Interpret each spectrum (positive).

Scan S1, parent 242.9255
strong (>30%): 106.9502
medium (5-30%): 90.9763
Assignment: Likely inorganic or metal-containing ion. Observed at 1.0 min. CE 35.

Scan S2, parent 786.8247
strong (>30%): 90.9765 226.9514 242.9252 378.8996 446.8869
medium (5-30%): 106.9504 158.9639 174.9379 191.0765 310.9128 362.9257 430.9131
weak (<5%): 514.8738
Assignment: Reads as salt cluster ion (C11H7O18F6Na9K+). Observed at 1.0 min. CE 35.

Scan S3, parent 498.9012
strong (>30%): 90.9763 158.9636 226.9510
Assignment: Reads as salt cluster ion (C7H3O10F6Na6+). Observed at 1.0 min. CE 35.

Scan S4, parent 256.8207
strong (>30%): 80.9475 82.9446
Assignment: Likely inorganic or metal-containing ion. Observed at 1.1 min. CE 35.

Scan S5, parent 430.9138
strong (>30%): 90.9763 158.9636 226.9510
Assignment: Reads as salt cluster ion (C6H6O12Na7+). Observed at 1.0 min. CE 35.

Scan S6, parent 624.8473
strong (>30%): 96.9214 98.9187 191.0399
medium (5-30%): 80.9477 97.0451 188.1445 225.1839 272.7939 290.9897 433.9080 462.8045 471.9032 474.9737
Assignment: Likely inorganic or metal-containing ion. Observed at 1.0 min. CE 35.

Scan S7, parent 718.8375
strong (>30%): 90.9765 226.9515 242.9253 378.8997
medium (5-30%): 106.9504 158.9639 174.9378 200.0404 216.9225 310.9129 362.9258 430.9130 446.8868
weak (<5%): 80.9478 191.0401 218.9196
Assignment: Reads as salt cluster ion (C10H10O20Na10K+). Observed at 1.0 min. CE 35.

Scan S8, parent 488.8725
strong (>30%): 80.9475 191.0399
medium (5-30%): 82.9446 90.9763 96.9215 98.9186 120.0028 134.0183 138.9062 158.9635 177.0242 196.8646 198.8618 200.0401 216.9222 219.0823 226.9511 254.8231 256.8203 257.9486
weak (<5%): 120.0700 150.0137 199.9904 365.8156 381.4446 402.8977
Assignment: Likely inorganic or metal-containing ion. Observed at 1.0 min. CE 35.

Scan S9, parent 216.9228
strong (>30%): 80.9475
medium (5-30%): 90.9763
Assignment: Reads as salt cluster ion (C2O2ClF3Na3+). Observed at 1.0 min. CE 35.

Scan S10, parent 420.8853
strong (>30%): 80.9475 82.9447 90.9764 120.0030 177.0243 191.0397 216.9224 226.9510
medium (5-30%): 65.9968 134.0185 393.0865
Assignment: Likely inorganic or metal-containing ion. This scan alone may not settle the call. Observed at 1.0 min. CE 35.

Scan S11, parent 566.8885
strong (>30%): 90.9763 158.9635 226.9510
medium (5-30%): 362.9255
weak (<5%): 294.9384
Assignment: Likely inorganic or metal-containing ion. Observed at 1.0 min. CE 35.

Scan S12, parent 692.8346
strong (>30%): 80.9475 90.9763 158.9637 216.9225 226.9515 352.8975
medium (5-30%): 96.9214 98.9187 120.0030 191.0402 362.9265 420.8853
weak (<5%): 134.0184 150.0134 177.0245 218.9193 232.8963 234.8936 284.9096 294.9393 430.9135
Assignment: Likely inorganic or metal-containing ion. Observed at 1.0 min. CE 35.

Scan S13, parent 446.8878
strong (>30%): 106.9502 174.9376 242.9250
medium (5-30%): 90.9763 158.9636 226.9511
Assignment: Likely inorganic or metal-containing ion. Observed at 1.0 min. CE 35.

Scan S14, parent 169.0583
strong (>30%): 151.0474 [C5H8N2NaO2+ loss of H2O] 152.0314 [C5H7NNaO3+ loss of NH3]
medium (5-30%): 43.0177 [C2H3O+ loss of C3H7N2NaO2] 79.0541 81.0695 95.0852 109.0644 124.0365 [C4H7NNaO2+ loss of CH3NO] 169.0578 [precursor]
weak (<5%): 41.0385 44.9048 55.0540 67.0117 67.0540 [C5H7+ loss of H3N2NaO3] 71.0486 108.0340 109.1009 123.0800 133.9333
Assignment: Tentatively Glutamine, NC(=O)CCC(N)C(=O)O or a related isomer (C5H10N2O3, [M+Na]+). Observed at 1.0 min. CE 35.
Possible structures for C5H10N2O3 [M+Na]+ (probability): Glutamine, NC(=O)CCC(N)C(=O)O 0.44; none of these 0.56

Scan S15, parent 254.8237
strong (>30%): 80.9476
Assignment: Reads as salt cluster ion (Cl4Na5+). Observed at 1.1 min. CE 35.

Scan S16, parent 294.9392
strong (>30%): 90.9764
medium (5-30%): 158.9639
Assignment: Likely inorganic or metal-containing ion. Observed at 0.9 min. CE 35.

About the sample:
Species: Homo sapiens
Acquired on: Thermo Orbitrap Fusion Lumos Tribrid
Sample metadata: time: day 28 after CAR T infusion; material: bone marrow serum; method: reversed-phase positive; treatment: CD19 CAR T cell therapy; clinical group: leukemia, long-term responder to CD19 CAR T therapy; outcome: Long-term responders
Data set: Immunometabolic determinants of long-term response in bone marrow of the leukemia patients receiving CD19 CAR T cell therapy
